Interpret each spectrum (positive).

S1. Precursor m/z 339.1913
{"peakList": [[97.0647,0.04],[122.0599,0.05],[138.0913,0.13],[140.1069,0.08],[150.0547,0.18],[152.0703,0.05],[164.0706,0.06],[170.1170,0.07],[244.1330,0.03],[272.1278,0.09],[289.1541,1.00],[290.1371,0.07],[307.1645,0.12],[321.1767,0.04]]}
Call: Best ion formula, uncertain: C17H27N2O5+. Retention 643 s.
Annotated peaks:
97.0647 = C6H9O+
122.0599 = C7H8NO+
138.0913 = C8H12NO+
140.1069 = C8H14NO+ loss of C9H13NO4
150.0547 = C8H8NO2+ loss of C9H19NO3
152.0703 = C8H10NO2+ loss of C9H17NO3
164.0706 = C9H10NO2+ loss of C8H17NO3
170.1170 = C9H16NO2+ loss of C8H11NO3
272.1278 = C16H18NO3+ loss of CH9NO2
289.1541 = C16H21N2O3+ loss of CH6O2
307.1645 = C16H23N2O4+ loss of CH4O

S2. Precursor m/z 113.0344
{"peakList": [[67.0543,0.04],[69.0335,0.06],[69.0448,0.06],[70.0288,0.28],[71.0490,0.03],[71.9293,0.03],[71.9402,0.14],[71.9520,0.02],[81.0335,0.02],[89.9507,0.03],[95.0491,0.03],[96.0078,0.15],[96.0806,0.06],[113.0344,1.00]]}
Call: [M+H]+ of C4H4N2O2; best candidate, uncertain: Uracil, O=c1cc[nH]c(=O)[nH]1. Retention 643 s.
Ranked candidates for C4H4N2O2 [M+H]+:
Uracil, O=c1cc[nH]c(=O)[nH]1: 0.63
other: 0.37
Annotated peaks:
69.0448 = C3H5N2+ loss of CO2
70.0288 = C3H4NO+ loss of HNCO
96.0078 = C4H2NO2+ loss of NH3
113.0344 = precursor

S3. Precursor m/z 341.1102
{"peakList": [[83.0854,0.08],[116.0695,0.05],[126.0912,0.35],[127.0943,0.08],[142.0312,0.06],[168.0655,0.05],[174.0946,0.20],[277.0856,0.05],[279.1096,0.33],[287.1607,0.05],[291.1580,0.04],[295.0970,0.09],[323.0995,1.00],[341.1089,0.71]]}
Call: Best ion formula, uncertain: C16H18N2NaO5+. Another ion of the same compound would help confirm this. Retention 644 s.
Annotated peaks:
83.0854 = C6H11+
116.0695 = C5H10NO2+
126.0912 = C7H12NO+
168.0655 = C8H10NO3+ loss of C8H8NNaO2
279.1096 = C15H16N2NaO2+ loss of CH2O3
323.0995 = C16H16N2NaO4+ loss of H2O
341.1089 = precursor

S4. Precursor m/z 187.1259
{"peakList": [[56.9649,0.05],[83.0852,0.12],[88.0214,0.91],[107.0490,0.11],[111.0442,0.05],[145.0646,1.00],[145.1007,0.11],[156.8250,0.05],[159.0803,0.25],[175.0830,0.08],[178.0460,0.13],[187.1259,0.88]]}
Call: Composition C9H19N2S+; not identified further. A better scan would help confirm this. Retention 645 s.

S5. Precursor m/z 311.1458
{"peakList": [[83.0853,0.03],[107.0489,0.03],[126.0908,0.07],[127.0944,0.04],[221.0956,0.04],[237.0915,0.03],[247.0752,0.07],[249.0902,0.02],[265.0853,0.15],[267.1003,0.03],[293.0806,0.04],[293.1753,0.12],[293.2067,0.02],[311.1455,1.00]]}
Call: Best ion formula, uncertain: C14H24NaO6+. This spectrum alone may not be enough to confirm it. Retention 645 s.

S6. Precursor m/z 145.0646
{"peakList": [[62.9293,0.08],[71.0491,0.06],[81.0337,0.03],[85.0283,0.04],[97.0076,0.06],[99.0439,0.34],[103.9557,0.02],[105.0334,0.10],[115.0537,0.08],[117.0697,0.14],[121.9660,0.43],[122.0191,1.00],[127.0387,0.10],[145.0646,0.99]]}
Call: Best ion formula, uncertain: C10H9O+. Much of the strong signal is not assigned to this ion. Retention 647 s.

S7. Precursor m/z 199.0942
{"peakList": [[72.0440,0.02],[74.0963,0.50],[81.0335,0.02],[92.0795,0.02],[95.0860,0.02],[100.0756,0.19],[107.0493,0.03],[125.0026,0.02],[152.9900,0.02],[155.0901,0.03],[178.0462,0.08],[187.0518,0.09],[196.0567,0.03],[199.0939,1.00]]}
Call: Unassigned. Retention 648 s.

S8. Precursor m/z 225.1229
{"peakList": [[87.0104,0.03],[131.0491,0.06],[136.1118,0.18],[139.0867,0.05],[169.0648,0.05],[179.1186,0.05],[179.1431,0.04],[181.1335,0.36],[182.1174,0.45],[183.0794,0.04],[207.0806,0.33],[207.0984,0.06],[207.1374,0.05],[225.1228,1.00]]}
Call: Best ion formula, uncertain: C11H17N2O3+. Another ion of the same compound would help confirm this. Retention 648 s.
Annotated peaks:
131.0491 = C9H7O+ loss of C2H10N2O2
136.1118 = C9H14N+ loss of C2H3NO3
139.0867 = C7H11N2O+ loss of C4H6O2
179.1186 = C10H15N2O+ loss of CH2O2
181.1335 = C10H17N2O+ loss of CO2
182.1174 = C10H16NO2+ loss of HNCO
225.1228 = precursor

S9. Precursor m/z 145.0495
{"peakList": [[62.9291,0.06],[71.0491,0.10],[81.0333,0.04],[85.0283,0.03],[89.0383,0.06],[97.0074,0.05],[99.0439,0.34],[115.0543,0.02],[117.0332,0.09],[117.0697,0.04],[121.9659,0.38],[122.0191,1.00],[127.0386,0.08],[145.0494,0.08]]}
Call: Composition C6H9O4+; not identified further. Much of the strong signal is not assigned to this ion. Retention 651 s.

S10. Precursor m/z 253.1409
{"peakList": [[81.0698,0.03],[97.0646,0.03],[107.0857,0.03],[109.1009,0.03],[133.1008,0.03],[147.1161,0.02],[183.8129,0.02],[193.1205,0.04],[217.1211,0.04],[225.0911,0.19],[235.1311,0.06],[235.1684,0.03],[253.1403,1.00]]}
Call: Composition C12H22NaO4+; not identified further. A better scan would help confirm this. Retention 653 s.

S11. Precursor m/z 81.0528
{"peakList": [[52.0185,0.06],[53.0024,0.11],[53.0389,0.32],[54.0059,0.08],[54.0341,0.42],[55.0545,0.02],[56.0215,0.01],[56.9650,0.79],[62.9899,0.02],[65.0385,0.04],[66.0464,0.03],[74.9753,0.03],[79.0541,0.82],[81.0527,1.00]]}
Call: Unassigned. Retention 656 s.

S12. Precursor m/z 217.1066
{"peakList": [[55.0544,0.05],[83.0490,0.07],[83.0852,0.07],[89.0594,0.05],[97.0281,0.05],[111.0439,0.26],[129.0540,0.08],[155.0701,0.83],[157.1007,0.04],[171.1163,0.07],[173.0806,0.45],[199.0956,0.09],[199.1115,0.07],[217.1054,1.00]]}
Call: [M+H]+ of C10H16O5; a weak lead is Lactone G (AA-DEG), O=C1CCCCC(=O)OCCOCCO1 or something close to it. Retention 656 s.
Ranked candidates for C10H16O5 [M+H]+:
Lactone G (AA-DEG), O=C1CCCCC(=O)OCCOCCO1: 0.34
other: 0.66
Annotated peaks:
55.0544 = C4H7+ loss of C6H10O5
83.0490 = C5H7O+ loss of C5H10O4
83.0852 = C6H11+ loss of C4H6O5
89.0594 = C4H9O2+ loss of C6H8O3
97.0281 = C5H5O2+ loss of C5H12O3
111.0439 = C6H7O2+ loss of C4H10O3
129.0540 = C6H9O3+ loss of C4H8O2
155.0701 = C8H11O3+ loss of C2H6O2
173.0806 = C8H13O4+ loss of C2H4O
199.0956 = C10H15O4+ loss of H2O
217.1054 = precursor

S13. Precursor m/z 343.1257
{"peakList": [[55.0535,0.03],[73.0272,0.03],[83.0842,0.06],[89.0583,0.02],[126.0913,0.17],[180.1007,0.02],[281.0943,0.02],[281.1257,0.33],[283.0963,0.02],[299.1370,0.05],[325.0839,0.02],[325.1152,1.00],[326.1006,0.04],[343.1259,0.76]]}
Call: Best ion formula, uncertain: C16H20N2NaO5+. Another ion of the same compound would help confirm this. Retention 657 s.
Annotated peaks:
126.0913 = C7H12NO+
281.1257 = C15H18N2NaO2+ loss of CH2O3
299.1370 = C15H20N2NaO3+ loss of CO2
325.1152 = C16H18N2NaO4+ loss of H2O
343.1259 = precursor

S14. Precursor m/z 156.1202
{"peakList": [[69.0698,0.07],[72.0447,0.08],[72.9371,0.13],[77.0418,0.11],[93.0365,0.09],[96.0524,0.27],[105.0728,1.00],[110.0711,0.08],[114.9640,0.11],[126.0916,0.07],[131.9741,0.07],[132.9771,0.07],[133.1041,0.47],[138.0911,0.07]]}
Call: Not annotated. Retention 658 s.

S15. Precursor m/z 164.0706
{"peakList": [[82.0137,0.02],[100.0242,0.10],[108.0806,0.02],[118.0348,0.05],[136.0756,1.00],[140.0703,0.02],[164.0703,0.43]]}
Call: Best ion formula, uncertain: C9H10NO2+. A better scan would help confirm this. Retention 660 s.
Ranked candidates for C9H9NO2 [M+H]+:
3,4-dihydro-2H-pyrano[3,2-c]pyridine-8-carbaldehyde, O=Cc1cncc2c1OCCC2: 0.07
5-hydroxy-2,3-dihydroindole-1-carbaldehyde, O=CN1CCc2cc(O)ccc21: 0.05
other: 0.88
Annotated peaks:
136.0756 = C8H10NO+ loss of CO
164.0703 = precursor

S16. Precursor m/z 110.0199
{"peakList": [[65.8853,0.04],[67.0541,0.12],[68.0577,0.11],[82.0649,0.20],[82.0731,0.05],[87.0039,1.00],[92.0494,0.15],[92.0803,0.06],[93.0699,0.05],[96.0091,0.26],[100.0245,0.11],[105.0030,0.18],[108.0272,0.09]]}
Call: Reads as magnesium adduct ion (MgC2H4N3O+). A better scan would help confirm this. Retention 660 s.

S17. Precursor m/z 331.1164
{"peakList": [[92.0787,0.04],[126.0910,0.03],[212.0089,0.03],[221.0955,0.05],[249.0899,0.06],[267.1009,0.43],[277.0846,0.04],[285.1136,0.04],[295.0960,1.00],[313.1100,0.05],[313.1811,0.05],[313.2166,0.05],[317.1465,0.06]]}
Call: C18H19O6+; most likely C18H18O6 as [M+H]+. No structure assigned. Retention 661 s.
Ranked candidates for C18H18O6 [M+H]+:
O=C(O)CCc1ccc(O)c(-c2cc(CCC(=O)O)ccc2O)c1: 0.25
O=C(O)CCc1ccc(Oc2cc(CCC(=O)O)ccc2O)cc1: 0.08
other: 0.67
Annotated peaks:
221.0955 = C16H13O+ loss of C2H6O5
249.0899 = C17H13O2+ loss of CH6O4
267.1009 = C17H15O3+ loss of CH2O2 + H2O
295.0960 = C18H15O4+ loss of 2 H2O

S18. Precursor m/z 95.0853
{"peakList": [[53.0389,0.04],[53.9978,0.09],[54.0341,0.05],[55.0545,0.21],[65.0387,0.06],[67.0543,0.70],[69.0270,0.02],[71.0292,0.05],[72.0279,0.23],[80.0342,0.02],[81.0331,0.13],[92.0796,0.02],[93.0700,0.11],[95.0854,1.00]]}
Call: Composition C7H11+; not identified further. A better scan would help confirm this. Retention 661 s.
Ranked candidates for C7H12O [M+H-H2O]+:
2E,4Z-Heptadien-1-ol, CCC=CC=CCO: 0.12
other: 0.88
Annotated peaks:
53.0389 = C4H5+ loss of C3H6
55.0545 = C4H7+ loss of C3H4
65.0387 = C5H5+ loss of C2H6
67.0543 = C5H7+ loss of C2H4
95.0854 = precursor

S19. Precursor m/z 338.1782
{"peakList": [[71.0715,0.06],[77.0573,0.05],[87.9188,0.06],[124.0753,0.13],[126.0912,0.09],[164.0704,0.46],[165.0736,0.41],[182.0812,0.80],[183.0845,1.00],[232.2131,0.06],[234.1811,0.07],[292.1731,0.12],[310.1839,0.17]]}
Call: Losses from the precursor: CO to 310.1839, CH2O2 to 292.1731. Fragments with one fitting formula: 126.0912 C7H12NO+, 124.0753 C7H10NO+. Retention 661 s.

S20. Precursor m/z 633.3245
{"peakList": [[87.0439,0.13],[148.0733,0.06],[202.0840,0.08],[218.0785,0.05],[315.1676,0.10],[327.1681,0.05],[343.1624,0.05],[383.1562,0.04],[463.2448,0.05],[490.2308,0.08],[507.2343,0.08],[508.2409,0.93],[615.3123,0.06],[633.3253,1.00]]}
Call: C33H46N4NaO7+; most likely C33H46N4O7 as [M+Na]+. No structure assigned. Another ion of the same compound would help confirm this. Retention 662 s.
Annotated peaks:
87.0439 = C4H7O2+
148.0733 = C7H11NNaO+
202.0840 = C10H13NNaO2+
218.0785 = C10H13NNaO3+
315.1676 = C16H24N2NaO3+
327.1681 = C17H24N2NaO3+
343.1624 = C17H24N2NaO4+
490.2308 = C26H33N3NaO5+ loss of C7H13NO2
507.2343 = C28H36NaO7+ loss of C5H10N4
508.2409 = C26H35N3NaO6+ loss of C7H11NO
615.3123 = C33H44N4NaO6+ loss of H2O
633.3253 = precursor

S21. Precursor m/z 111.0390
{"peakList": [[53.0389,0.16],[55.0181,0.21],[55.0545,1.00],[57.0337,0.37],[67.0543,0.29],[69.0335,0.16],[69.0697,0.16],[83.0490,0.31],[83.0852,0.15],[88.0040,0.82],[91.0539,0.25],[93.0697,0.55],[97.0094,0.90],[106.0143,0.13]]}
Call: No annotation. Retention 664 s.

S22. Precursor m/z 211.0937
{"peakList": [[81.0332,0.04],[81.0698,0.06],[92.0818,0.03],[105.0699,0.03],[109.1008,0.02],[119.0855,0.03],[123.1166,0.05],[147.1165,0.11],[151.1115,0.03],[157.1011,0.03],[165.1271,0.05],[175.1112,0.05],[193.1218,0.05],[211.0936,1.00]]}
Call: Best ion formula, uncertain: C9H16NaO4+. Retention 664 s.

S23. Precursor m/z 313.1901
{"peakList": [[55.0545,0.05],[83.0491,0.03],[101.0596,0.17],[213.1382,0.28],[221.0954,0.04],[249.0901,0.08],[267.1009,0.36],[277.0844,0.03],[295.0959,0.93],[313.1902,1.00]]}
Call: Fragments with one fitting formula: 101.0596 C5H9O2+, 55.0545 C4H7+. Retention 665 s.

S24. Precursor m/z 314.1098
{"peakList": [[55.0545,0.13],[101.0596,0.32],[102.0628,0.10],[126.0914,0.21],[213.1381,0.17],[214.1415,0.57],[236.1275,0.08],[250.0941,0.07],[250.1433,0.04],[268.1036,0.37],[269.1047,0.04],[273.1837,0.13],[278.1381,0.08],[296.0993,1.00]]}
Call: Best ion formula, uncertain: C18H17O5+. The selected precursor is its M+1 isotope peak. Retention 667 s.

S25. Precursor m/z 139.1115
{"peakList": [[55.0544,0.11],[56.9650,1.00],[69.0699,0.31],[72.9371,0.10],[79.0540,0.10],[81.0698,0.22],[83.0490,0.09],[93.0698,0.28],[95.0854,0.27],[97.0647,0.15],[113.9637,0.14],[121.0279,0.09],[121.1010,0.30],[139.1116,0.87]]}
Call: Composition C9H15O+; not identified further. Retention 668 s.
Ranked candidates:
Trans,cis-2,6-Nonadienal, CCC=CCCC=CC=O as [M+H]+: 0.10
4-Hydroxynonenal, CCCCCC(O)C=CC=O as [M+H-H2O]+: 0.05
2-prop-2-enylcyclohexan-1-one, C=CCC1CCCCC1=O as [M+H]+: 0.03
other: 0.82
Annotated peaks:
55.0544 = C4H7+ loss of C5H8O
69.0699 = C5H9+ loss of C4H6O
79.0540 = C6H7+ loss of C3H8O
81.0698 = C6H9+ loss of C3H6O
83.0490 = C5H7O+ loss of C4H8
93.0698 = C7H9+ loss of C2H6O
95.0854 = C7H11+ loss of C2H4O
97.0647 = C6H9O+ loss of C3H6
121.1010 = C9H13+ loss of H2O
139.1116 = precursor

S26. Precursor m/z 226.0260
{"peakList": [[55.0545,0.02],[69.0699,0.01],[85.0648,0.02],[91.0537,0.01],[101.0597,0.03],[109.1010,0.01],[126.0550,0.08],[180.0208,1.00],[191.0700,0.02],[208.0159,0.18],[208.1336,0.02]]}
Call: C10H9ClNO3+; most likely C10H8ClNO3 as [M+H]+. No structure assigned. Retention 670 s.
Annotated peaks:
126.0550 = C6H8NO2+ loss of C4HClO
180.0208 = C9H7ClNO+ loss of CH2O2
208.0159 = C10H7ClNO2+ loss of H2O

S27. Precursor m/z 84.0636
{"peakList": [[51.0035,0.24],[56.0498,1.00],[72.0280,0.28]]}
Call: C4H7N2+; most likely C4H6N2 as [M+H]+. No structure assigned. The selected precursor is its M+1 isotope peak. Retention 671 s.

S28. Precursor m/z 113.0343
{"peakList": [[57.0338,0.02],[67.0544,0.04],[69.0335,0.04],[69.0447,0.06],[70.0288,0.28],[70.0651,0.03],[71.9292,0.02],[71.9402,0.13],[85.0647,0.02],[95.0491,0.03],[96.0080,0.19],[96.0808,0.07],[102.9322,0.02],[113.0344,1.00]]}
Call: [M+H]+ of C4H4N2O2; best candidate, uncertain: Uracil, O=c1cc[nH]c(=O)[nH]1. Retention 672 s.
Ranked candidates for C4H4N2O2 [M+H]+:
Uracil, O=c1cc[nH]c(=O)[nH]1: 0.63
other: 0.37
Annotated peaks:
57.0338 = C3H5O+ loss of CN2O
69.0447 = C3H5N2+ loss of CO2
70.0288 = C3H4NO+ loss of HNCO
96.0080 = C4H2NO2+ loss of NH3
113.0344 = precursor

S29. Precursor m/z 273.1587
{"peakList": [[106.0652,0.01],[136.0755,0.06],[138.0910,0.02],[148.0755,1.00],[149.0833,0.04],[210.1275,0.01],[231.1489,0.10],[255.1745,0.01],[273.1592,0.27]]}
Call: Losses from the precursor: C2H2O to 231.1489. Tentative formulas, best first: C16H21N2O2+ (95% of fragment height). If right, neutral C16H20N2O2, [M+H]+. Under C16H21N2O2+: fragment formulas: 231.1489 C14H19N2O+, 148.0755 C9H10NO+, 136.0755 C8H10NO+. Retention 676 s.

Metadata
Source: Homo sapiens
Sample metadata: extract: lyophilized; treatment: vegan diet; method: LC-MS/MS positive, data-dependent MS2 setting IE2; material: stool
Study: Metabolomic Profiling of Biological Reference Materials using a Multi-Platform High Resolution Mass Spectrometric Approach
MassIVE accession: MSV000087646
